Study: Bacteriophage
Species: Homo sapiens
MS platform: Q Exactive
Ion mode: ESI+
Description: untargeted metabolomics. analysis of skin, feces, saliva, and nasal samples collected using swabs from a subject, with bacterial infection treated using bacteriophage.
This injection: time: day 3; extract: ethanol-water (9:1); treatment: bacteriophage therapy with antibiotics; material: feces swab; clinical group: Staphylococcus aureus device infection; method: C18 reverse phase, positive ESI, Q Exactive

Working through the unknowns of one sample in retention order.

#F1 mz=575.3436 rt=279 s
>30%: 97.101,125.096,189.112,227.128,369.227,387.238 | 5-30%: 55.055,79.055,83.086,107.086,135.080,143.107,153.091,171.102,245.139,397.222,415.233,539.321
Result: Tentative composition C29H51O11+.
Peak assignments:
  55.055: C4H7+
  79.055: C6H7+
  83.086: C6H11+
  97.101: C7H13+
  107.086: C8H11+
  125.096: C8H13O+
  135.080: C9H11O+
  143.107: C8H15O2+
  153.091: C9H13O2+
  171.102: C9H15O3+
  189.112: C9H17O4+
  227.128: C12H19O4+
  245.139: C12H21O5+
  369.227: C20H33O6+
  387.238: C20H35O7+
  397.222: C21H33O7+
  415.233: C21H35O8+
  539.321: C29H47O9+ (2 H2O lost)

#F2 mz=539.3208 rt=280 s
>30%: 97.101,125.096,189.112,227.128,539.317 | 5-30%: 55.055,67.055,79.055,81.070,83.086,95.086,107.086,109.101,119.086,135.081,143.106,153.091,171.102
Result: Tentative composition C29H47O9+. This ion alone may not settle the call. Estimated probability 0.74.
Peak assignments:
  55.055: C4H7+
  67.055: C5H7+
  79.055: C6H7+
  81.070: C6H9+
  83.086: C6H11+
  95.086: C7H11+
  97.101: C7H13+
  107.086: C8H11+
  109.101: C8H13+
  119.086: C9H11+
  125.096: C8H13O+
  135.081: C9H11O+
  143.106: C8H15O2+
  153.091: C9H13O2+
  171.102: C9H15O3+
  189.112: C9H17O4+
  227.128: C12H19O4+
  539.317: precursor

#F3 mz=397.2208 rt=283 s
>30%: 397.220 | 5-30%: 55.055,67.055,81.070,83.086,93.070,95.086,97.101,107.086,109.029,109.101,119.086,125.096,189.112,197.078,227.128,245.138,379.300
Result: By mass alone: 125.096 C8H13O+, 119.086 C9H11+, 109.101 C8H13+, 109.029 C6H5O2+, 107.086 C8H11+, 97.101 C7H13+, 95.086 C7H11+, 93.070 C7H9+, 83.086 C6H11+, 81.070 C6H9+, 67.055 C5H7+. Formula: undetermined. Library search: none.

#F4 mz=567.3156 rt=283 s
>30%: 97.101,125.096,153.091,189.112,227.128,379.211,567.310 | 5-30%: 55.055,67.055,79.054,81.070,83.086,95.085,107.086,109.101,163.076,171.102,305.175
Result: Tentative formulas, best first: C30H47O10+ 0.72. Under C30H47O10+: peaks explained: 379.211 C21H31O6+, 305.175 C18H25O4+, 227.128 C12H19O4+, 189.112 C9H17O4+, 171.102 C9H15O3+, 163.076 C10H11O2+, 153.091 C9H13O2+, 125.096 C8H13O+, 109.101 C8H13+, 107.086 C8H11+, 97.101 C7H13+, 95.085 C7H11+, 83.086 C6H11+, 81.070 C6H9+, 79.054 C6H7+, 67.055 C5H7+, 55.055 C4H7+. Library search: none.

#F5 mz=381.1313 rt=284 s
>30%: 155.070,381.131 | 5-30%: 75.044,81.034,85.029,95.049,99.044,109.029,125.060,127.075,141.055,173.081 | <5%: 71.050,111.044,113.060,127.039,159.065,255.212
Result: Tentative composition C20H22NaO6+. This scan alone may not settle the call. Estimated probability 0.78.
Peak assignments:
  71.050: C4H7O+
  75.044: C3H7O2+
  81.034: C5H5O+
  85.029: C4H5O2+
  95.049: C6H7O+
  99.044: C5H7O2+
  109.029: C6H5O2+
  111.044: C6H7O2+
  113.060: C6H9O2+
  125.060: C7H9O2+
  127.039: C6H7O3+
  127.075: C7H11O2+
  141.055: C7H9O3+
  155.070: C8H11O3+
  159.065: C7H11O4+
  173.081: C8H13O4+
  381.131: precursor

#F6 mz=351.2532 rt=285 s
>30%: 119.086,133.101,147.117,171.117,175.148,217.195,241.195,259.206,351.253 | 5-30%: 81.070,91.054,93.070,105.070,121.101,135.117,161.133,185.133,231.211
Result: A weak lead: MG 18:4, C21H34O4, [M+H]+. Estimated probability 0.51.
Peak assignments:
  81.070: C6H9+
  91.054: C7H7+
  93.070: C7H9+
  105.070: C8H9+
  119.086: C9H11+
  121.101: C9H13+
  133.101: C10H13+
  135.117: C10H15+
  147.117: C11H15+
  161.133: C12H17+
  171.117: C13H15+
  175.148: C13H19+
  185.133: C14H17+
  217.195: C16H25+
  231.211: C17H27+
  241.195: C18H25+
  259.206: C18H27O+ (C3H8O3 lost)
  351.253: precursor

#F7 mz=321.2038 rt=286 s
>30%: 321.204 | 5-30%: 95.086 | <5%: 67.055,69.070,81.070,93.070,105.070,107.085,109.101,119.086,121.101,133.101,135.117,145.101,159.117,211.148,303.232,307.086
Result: Tentative composition C17H30NaO4+. Estimated probability 0.59.
Peak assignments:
  67.055: C5H7+
  69.070: C5H9+
  81.070: C6H9+
  93.070: C7H9+
  95.086: C7H11+
  105.070: C8H9+
  107.085: C8H11+
  109.101: C8H13+
  119.086: C9H11+
  121.101: C9H13+
  133.101: C10H13+
  135.117: C10H15+
  145.101: C11H13+
  159.117: C12H15+
  211.148: C16H19+
  321.204: precursor

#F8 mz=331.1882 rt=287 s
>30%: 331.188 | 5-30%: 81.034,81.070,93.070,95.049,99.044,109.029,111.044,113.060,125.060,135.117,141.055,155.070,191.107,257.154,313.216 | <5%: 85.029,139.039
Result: A weak lead: FA 18:4;O2, C18H28O4, [M+Na]+. This ion alone may not settle the call. Estimated probability 0.52.
Peak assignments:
  81.034: C5H5O+
  81.070: C6H9+
  85.029: C4H5O2+
  93.070: C7H9+
  95.049: C6H7O+
  99.044: C5H7O2+
  109.029: C6H5O2+
  111.044: C6H7O2+
  113.060: C6H9O2+
  125.060: C7H9O2+
  135.117: C10H15+
  139.039: C7H7O3+
  141.055: C7H9O3+
  155.070: C8H11O3+
  191.107: C12H15O2+
  257.154: C17H21O2+ (CH7NaO2 lost)
  331.188: precursor

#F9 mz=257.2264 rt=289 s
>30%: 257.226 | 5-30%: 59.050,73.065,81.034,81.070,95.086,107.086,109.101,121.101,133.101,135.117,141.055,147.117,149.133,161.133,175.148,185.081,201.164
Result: The ion is C19H29+. Estimated probability 1.00.
Structure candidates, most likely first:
  Androstane-3,17-diol, CC12CCC3C(CCC4CC(O)CCC43C)C1CCC2O as [M+H-2H2O]+, p=0.16
  CC12CCCC1C1CC=C3CC(O)CCC3(C)C1CC2 as [M+H-H2O]+, p=0.09
  CC12CCCC=C1CCC1C2CCC2(C)C(O)CCC12 as [M+H-H2O]+, p=0.09
  not listed, p=0.66
Peak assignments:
  81.070: C6H9+
  95.086: C7H11+
  107.086: C8H11+
  109.101: C8H13+
  121.101: C9H13+
  133.101: C10H13+
  135.117: C10H15+
  147.117: C11H15+
  149.133: C11H17+
  161.133: C12H17+ (C7H12 lost)
  175.148: C13H19+ (C6H10 lost)
  201.164: C15H21+ (C4H8 lost)
  257.226: precursor

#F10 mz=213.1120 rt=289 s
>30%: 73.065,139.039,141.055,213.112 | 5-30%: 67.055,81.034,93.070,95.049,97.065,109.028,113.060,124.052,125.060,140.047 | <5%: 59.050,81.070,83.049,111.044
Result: C11H17O4+; most likely C11H16O4 as [M+H]+. No structure assigned. Estimated probability 0.84.
Peak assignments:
  59.050: C3H7O+
  67.055: C5H7+
  73.065: C4H9O+
  81.034: C5H5O+
  81.070: C6H9+
  93.070: C7H9+
  95.049: C6H7O+
  97.065: C6H9O+
  109.028: C6H5O2+
  111.044: C6H7O2+
  113.060: C6H9O2+
  124.052: C7H8O2+•
  125.060: C7H9O2+ (C4H8O2 lost)
  139.039: C7H7O3+ (C4H10O lost)
  141.055: C7H9O3+ (C4H8O lost)
  213.112: precursor

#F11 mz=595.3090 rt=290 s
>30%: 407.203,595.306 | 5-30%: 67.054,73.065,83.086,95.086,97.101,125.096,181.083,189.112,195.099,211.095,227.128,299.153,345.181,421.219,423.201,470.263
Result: By mass alone: 125.096 C8H13O+, 97.101 C7H13+, 95.086 C7H11+, 83.086 C6H11+, 73.065 C4H9O+, 67.054 C5H7+. Formula: undetermined. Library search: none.

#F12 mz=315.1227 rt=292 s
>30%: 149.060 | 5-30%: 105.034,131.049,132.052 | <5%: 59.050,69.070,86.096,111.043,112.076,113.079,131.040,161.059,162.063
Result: [M+H]+ of C18H18O5; best candidate, uncertain: Diethylene glycol dibenzoate, O=C(OCCOCCOC(=O)c1ccccc1)c1ccccc1. Estimated probability 0.59.
Structure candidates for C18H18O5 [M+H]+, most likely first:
  Diethylene glycol dibenzoate, O=C(OCCOCCOC(=O)c1ccccc1)c1ccccc1, p=0.59
  not listed, p=0.41
Peak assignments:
  105.034: C7H5O+
  131.049: C9H7O+
  149.060: C9H9O2+

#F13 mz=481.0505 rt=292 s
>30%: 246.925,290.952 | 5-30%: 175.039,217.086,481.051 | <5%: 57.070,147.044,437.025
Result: Tentative formulas, best first: C18H19NaO12P+ 0.32. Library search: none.

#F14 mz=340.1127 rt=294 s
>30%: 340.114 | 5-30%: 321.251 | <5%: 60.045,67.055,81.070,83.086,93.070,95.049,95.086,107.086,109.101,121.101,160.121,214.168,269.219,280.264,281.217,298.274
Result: By mass alone: 121.101 C9H13+, 109.101 C8H13+, 107.086 C8H11+, 95.086 C7H11+, 95.049 C6H7O+, 93.070 C7H9+, 83.086 C6H11+, 81.070 C6H9+, 67.055 C5H7+, 60.045 C2H6NO+. Formula: undetermined. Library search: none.

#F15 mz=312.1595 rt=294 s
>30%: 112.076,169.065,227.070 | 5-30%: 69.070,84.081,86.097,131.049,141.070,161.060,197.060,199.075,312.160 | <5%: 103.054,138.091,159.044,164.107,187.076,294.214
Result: [M+H]+ of C19H21NO3, probably Piperettine, O=C(C=CC=CC=Cc1ccc2c(c1)OCO2)N1CCCCC1. Estimated probability 0.72.
Structure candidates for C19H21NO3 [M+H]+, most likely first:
  Piperettine, O=C(C=CC=CC=Cc1ccc2c(c1)OCO2)N1CCCCC1, p=0.72
  not listed, p=0.28
Peak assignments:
  69.070: C5H9+
  84.081: C5H10N+ tetrahydropyridinium (piperidine type)
  86.097: C5H12N+ from *N1CCCCC1
  112.076: C6H10NO+ from *C(=O)N1CCCCC1
  131.049: C9H7O+
  141.070: C11H9+
  161.060: C10H9O2+
  164.107: C10H14NO+ from *C=CC=CC(=O)N1CCCCC1
  169.065: C12H9O+
  197.060: C13H9O2+
  199.075: C13H11O2+ from *C=CC=CC=Cc1ccc2c(c1)OCO2
  227.070: C14H11O3+ from *C(=O)C=CC=CC=Cc1ccc2c(c1)OCO2
  312.160: precursor

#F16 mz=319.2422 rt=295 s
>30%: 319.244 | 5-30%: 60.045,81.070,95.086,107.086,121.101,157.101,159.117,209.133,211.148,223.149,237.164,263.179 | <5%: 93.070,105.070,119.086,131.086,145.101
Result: Tentative composition C24H31+. The call may need more than this one scan. Estimated probability 0.63.
Peak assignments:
  81.070: C6H9+
  93.070: C7H9+
  95.086: C7H11+
  105.070: C8H9+
  107.086: C8H11+
  119.086: C9H11+
  121.101: C9H13+
  131.086: C10H11+
  145.101: C11H13+
  157.101: C12H13+
  159.117: C12H15+
  209.133: C16H17+
  211.148: C16H19+
  223.149: C17H19+ (C7H12 lost)
  237.164: C18H21+ (C6H10 lost)
  263.179: C20H23+ (C4H8 lost)
  319.244: precursor

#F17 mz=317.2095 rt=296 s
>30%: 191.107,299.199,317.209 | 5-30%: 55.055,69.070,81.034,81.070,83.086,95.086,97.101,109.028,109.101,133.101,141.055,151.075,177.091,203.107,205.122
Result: Mass differences fit H2O to 299.199. Tentative formulas, best first: C18H30NaO3+ 0.53. The first would be C18H30O3 as [M+Na]+. Under C18H30NaO3+: main product ions: 299.199 C18H28NaO2+, 205.122 C13H17O2+, 191.107 C12H15O2+, 177.091 C11H13O2+, 151.075 C9H11O2+, 141.055 C7H9O3+, 133.101 C10H13+, 109.101 C8H13+, 109.028 C6H5O2+, 97.101 C7H13+, 95.086 C7H11+, 83.086 C6H11+, 81.070 C6H9+, 81.034 C5H5O+, 69.070 C5H9+, 55.055 C4H7+. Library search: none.

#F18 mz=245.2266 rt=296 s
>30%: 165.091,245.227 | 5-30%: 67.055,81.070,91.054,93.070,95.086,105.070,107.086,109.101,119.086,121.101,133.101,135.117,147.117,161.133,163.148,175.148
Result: The ion is C18H29+. Estimated probability 1.00.
Structure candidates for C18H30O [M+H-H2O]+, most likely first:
  octadeca-7,9,12,15-tetraen-6-ol, CCC=CCC=CCC=CC=CC(O)CCCCC, p=0.35
  octadeca-3,6,10,12-tetraen-9-ol, CCC=CCC=CCC(O)C=CC=CCCCCC, p=0.06
  octadeca-4,6,9,12-tetraen-3-ol, CCCCCC=CCC=CCC=CC=CC(O)CC, p=0.04
  not listed, p=0.55
Peak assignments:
  67.055: C5H7+
  81.070: C6H9+
  91.054: C7H7+
  93.070: C7H9+
  95.086: C7H11+
  105.070: C8H9+
  107.086: C8H11+
  109.101: C8H13+
  119.086: C9H11+
  121.101: C9H13+
  133.101: C10H13+
  135.117: C10H15+
  147.117: C11H15+ (C7H14 lost)
  161.133: C12H17+ (C6H12 lost)
  163.148: C12H19+ (C6H10 lost)
  175.148: C13H19+ (C5H10 lost)
  245.227: precursor

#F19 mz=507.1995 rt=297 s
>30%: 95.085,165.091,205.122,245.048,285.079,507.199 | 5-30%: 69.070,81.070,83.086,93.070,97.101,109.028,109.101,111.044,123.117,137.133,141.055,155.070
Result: By mass alone: 165.091 C10H13O2+, 155.070 C8H11O3+, 141.055 C7H9O3+, 137.133 C10H17+, 123.117 C9H15+, 111.044 C6H7O2+, 109.101 C8H13+, 109.028 C6H5O2+, 97.101 C7H13+, 95.085 C7H11+, 93.070 C7H9+, 83.086 C6H11+, 81.070 C6H9+, 69.070 C5H9+. Formula: undetermined. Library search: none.

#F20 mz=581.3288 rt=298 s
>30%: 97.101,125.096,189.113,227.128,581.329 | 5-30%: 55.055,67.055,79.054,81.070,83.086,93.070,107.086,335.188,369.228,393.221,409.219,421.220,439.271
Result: By mass alone: 125.096 C8H13O+, 107.086 C8H11+, 97.101 C7H13+, 93.070 C7H9+, 83.086 C6H11+, 81.070 C6H9+, 79.054 C6H7+, 67.055 C5H7+. Formula: undetermined. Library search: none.

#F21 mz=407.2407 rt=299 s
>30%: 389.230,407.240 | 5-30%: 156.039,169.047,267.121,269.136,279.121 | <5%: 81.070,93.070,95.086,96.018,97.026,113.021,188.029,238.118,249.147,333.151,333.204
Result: C21H36NaO6+; most likely C21H36O6 as [M+Na]+. No structure assigned. Estimated probability 0.75.
Peak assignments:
  93.070: C7H9+
  95.086: C7H11+
  97.026: C3H6NaO2+
  113.021: C3H6NaO3+
  169.047: C6H10NaO4+
  249.147: C13H22NaO3+
  267.121: C12H20NaO5+
  269.136: C12H22NaO5+
  279.121: C13H20NaO5+
  389.230: C21H34NaO5+ (H2O lost)
  407.240: precursor

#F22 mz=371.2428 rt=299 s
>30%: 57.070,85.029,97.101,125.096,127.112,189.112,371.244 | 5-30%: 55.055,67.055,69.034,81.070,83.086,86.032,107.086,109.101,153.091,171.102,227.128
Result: Tentative composition C20H35O6+. Estimated probability 0.88.
Peak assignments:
  55.055: C4H7+
  57.070: C4H9+
  67.055: C5H7+
  69.034: C4H5O+
  81.070: C6H9+
  83.086: C6H11+
  85.029: C4H5O2+
  97.101: C7H13+
  107.086: C8H11+
  109.101: C8H13+
  125.096: C8H13O+
  127.112: C8H15O+
  153.091: C9H13O2+
  171.102: C9H15O3+
  189.112: C9H17O4+
  227.128: C12H19O4+
  371.244: precursor

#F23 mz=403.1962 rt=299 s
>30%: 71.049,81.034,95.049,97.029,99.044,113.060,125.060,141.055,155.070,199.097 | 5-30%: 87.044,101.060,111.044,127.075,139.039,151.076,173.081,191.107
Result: Tentative formulas, best first: C19H31O9+ 0.88. The first would be C19H30O9 as [M+H]+. Under C19H31O9+: assigned ions: 199.097 C10H15O4+, 191.107 C12H15O2+, 173.081 C8H13O4+, 155.070 C8H11O3+, 151.076 C9H11O2+, 141.055 C7H9O3+, 139.039 C7H7O3+, 127.075 C7H11O2+, 125.060 C7H9O2+, 113.060 C6H9O2+, 111.044 C6H7O2+, 101.060 C5H9O2+, 99.044 C5H7O2+, 97.029 C5H5O2+, 95.049 C6H7O+, 87.044 C4H7O2+, 81.034 C5H5O+, 71.049 C4H7O+. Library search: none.

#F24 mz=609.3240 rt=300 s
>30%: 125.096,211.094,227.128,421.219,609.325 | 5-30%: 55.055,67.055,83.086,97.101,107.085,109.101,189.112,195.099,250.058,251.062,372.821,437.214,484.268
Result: The ion is C30H50NaO11+. This ion alone may not settle the call. Estimated probability 0.96.
Peak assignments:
  55.055: C4H7+
  67.055: C5H7+
  83.086: C6H11+
  97.101: C7H13+
  107.085: C8H11+
  109.101: C8H13+
  125.096: C8H13O+
  189.112: C9H17O4+
  195.099: C9H16NaO3+
  211.094: C9H16NaO4+
  227.128: C12H19O4+
  437.214: C21H34NaO8+
  484.268: C25H40O9+•
  609.325: precursor

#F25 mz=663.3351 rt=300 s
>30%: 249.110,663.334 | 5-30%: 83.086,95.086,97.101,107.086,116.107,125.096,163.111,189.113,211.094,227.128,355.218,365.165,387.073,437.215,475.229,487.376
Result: Tentative composition C33H52NaO12+. This ion alone may not settle the call. Estimated probability 0.74.
Peak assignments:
  83.086: C6H11+
  95.086: C7H11+
  97.101: C7H13+
  107.086: C8H11+
  125.096: C8H13O+
  163.111: C11H15O+
  189.113: C9H17O4+
  211.094: C9H16NaO4+
  227.128: C12H19O4+
  249.110: C12H18NaO4+
  437.215: C21H34NaO8+
  663.334: precursor
